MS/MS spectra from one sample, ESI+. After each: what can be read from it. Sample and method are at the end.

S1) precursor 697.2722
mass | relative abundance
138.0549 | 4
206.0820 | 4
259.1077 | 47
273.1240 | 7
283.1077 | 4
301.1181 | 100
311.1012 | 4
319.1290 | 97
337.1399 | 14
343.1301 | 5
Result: Candidate ion formulas, none certain: C34H41N4O12+ (98% of fragment height). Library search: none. tR 2.4 min.

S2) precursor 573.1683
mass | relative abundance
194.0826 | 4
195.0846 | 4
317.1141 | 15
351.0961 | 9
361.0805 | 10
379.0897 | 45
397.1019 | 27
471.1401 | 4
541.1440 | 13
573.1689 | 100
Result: Likely formula C25H30N2O12 ([M+Na]+, ion C25H30N2NaO12+). Another ion of the same compound would help confirm this. Confidence 0.78. tR 2.4 min.

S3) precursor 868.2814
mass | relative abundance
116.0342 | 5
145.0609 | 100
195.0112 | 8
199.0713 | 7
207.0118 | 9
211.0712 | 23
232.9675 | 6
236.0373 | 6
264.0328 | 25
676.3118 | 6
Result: Fragments with one fitting formula: 145.0609 C5H9N2O3+, 116.0342 C4H6NO3+. No formula scored well. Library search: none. tR 2.5 min.

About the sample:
Species: Cucumis melo
Mass spectrometer: q-exactive
Run details: material: leaf; time: 45 days plant; treatment: seed bacterization with Bacillus subtilis 3610
Title: Bacterized plants 2 - control and 3610
Keywords: Bacillus, melon
MassIVE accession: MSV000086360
